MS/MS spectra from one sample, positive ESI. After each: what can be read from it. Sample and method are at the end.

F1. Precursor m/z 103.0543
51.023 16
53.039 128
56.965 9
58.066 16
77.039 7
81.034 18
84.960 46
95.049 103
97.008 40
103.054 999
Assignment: The ion is C8H7+. This scan alone may not settle the call. Retention time: 30 s.

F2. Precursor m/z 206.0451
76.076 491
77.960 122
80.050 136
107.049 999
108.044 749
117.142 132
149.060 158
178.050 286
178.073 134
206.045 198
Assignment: Ion formula probably C10H8NO4+. This scan alone may not settle the call. Retention time: 34 s.
Ranked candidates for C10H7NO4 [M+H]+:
  35% xanthurenic acid, O=C(O)c1cc(O)c2cccc(O)c2n1
  65% not listed
Fragment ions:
  206.045 C10H8NO4+ precursor
  178.050 C9H8NO3+ (loss of CO)
  108.044 C6H6NO+ (loss of C4H2O3)
  107.049 C7H7O+ (loss of C3HNO3)

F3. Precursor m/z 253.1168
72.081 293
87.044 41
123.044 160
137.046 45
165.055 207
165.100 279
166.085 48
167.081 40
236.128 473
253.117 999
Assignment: Ion formula probably C10H18N2NaO4+. Retention time: 29 s.
Ranked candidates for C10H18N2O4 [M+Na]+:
  44% N,N'-Diacetyl-lysine, CC(=O)NCCCCC(NC(C)=O)C(=O)O
  56% not listed
Fragment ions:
  253.117 C10H18N2NaO4+ precursor
  167.081 C8H11N2O2+ (loss of C2H7NaO2)
  166.085 C9H12NO2+ (loss of CH6NNaO2)
  165.100 C7H14N2NaO+ (loss of C3H4O3)
  165.055 C9H9O3+ (loss of CH9N2NaO)
  123.044 C7H7O2+
  87.044 C4H7O2+
  72.081 C4H10N+

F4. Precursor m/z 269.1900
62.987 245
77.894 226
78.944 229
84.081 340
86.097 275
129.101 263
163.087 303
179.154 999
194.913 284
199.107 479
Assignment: Formula: undetermined. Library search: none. Retention time: 33 s.

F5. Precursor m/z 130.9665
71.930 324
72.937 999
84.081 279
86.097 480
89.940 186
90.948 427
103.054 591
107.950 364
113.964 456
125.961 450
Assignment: Probably not a sample metabolite as such: iron adduct ion, FeC2H5NO2+. Retention time: 35 s.

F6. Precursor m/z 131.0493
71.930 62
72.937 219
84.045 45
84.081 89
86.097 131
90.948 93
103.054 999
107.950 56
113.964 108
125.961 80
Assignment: Precursor loses CO to 103.054. Fragments with one fitting formula: 103.054 C8H7+, 84.081 C5H10N+. Formula: undetermined. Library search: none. Retention time: 30 s.

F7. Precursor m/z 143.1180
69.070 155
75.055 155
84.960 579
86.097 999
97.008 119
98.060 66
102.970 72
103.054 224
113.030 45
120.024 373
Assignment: C7H15N2O+; most likely C7H14N2O as [M+H]+. No structure assigned. Retention time: 32 s.
Fragment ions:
  98.060 C5H8NO+ (loss of C2H7N)
  86.097 C5H12N+ (loss of C2H3NO)
  75.055 C2H7N2O+ (loss of C5H8)
  69.070 C5H9+ (loss of C2H6N2O)

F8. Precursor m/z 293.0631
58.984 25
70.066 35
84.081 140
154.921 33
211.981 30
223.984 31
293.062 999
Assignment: Fragments with one fitting formula: 84.081 C5H10N+, 70.066 C4H8N+. Possible markers: 84.081 (lysine or pipecolate immonium), 70.066 (proline immonium). Formula: undetermined. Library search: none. Retention time: 33 s.

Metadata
Species: Mus musculus
Instrument: Q Exactive
Preparation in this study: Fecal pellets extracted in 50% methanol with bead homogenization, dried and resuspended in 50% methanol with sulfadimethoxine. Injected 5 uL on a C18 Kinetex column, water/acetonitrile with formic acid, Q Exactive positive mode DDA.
Social defeat: SD
Setting: chronic disruption of rhythms
Latitude and longitude as deposited: 40.10 N, 107.25 W
Material: feces
Method: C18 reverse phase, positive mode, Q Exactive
Time: day 48
Strain: C57BL/6N
Treatment: vehicle (borate-buffered saline)
Study: ONR Primary - Stool
Keywords: GNPS, stool, sleep, metabolomics
